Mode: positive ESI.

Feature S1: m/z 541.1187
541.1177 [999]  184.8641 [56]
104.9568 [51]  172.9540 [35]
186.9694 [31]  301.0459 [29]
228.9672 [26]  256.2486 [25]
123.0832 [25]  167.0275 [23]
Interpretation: Reads as inorganic or metal-containing ion. This scan alone may not settle the call. tR 7.8 min.

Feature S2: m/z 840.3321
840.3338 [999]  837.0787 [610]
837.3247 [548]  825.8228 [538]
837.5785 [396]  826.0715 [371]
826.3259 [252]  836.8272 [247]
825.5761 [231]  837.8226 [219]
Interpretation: Formula: undetermined. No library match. tR 8.1 min.

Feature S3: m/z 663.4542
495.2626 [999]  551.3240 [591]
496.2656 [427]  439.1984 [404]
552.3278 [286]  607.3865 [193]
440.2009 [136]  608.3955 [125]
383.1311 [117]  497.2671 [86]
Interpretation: Tentative composition C42H64O4P+. This spectrum alone may not be enough to confirm it. tR 8.4 min.

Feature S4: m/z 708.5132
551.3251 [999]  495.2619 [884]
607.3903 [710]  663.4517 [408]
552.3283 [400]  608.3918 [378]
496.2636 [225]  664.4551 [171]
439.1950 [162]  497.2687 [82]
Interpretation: Losses from the precursor: C2H7N to 663.4517. Tentative formulas, best first: C37H76NO7P2+ (score 0.08, explains 60%). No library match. tR 8.4 min.

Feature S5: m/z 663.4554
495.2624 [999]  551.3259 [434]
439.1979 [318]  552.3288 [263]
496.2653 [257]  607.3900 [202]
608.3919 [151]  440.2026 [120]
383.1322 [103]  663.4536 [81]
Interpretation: Tentative composition C42H64O4P+. This spectrum alone may not be enough to confirm it. tR 8.5 min.

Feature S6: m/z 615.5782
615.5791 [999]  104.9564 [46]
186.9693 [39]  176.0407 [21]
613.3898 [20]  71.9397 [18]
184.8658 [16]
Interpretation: Reads as inorganic or metal-containing ion. tR 8.8 min.

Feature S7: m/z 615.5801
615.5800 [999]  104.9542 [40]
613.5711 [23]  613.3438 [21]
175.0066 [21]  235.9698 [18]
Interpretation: Reads as inorganic or metal-containing ion. tR 8.8 min.

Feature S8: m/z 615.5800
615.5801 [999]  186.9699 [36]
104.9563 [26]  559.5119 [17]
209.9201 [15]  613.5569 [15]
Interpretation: Reads as inorganic or metal-containing ion. tR 8.8 min.

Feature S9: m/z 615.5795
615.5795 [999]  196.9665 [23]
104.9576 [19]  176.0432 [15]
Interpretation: Reads as inorganic or metal-containing ion. This scan alone may not settle the call. tR 8.9 min.

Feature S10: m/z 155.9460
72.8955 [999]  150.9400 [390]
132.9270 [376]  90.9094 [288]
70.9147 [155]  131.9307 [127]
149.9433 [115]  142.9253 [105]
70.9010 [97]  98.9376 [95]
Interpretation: Reads as inorganic or metal-containing ion. tR 9.5 min.

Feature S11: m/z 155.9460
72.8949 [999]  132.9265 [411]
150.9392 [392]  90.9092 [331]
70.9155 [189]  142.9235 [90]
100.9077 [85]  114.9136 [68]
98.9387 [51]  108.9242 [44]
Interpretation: Reads as inorganic or metal-containing ion. tR 9.5 min.

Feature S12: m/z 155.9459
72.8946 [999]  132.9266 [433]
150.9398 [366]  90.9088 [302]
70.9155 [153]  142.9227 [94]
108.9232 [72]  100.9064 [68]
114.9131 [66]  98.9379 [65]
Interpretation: Reads as inorganic or metal-containing ion. tR 9.5 min.

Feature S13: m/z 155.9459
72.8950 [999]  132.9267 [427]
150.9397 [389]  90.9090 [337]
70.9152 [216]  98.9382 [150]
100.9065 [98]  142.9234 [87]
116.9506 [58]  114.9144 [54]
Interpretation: Reads as inorganic or metal-containing ion. tR 9.6 min.

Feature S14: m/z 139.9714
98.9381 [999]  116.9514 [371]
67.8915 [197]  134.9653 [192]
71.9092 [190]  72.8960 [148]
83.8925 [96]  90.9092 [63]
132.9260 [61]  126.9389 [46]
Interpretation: Reads as inorganic or metal-containing ion. tR 9.6 min.

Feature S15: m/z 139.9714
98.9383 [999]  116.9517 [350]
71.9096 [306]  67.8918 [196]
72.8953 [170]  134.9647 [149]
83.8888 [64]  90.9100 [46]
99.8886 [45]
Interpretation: Reads as inorganic or metal-containing ion. tR 9.7 min.

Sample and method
MS platform: impact HD
Sample metadata: run type: blank
Study: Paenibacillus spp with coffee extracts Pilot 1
Tags: Paenibacillus, Coffee
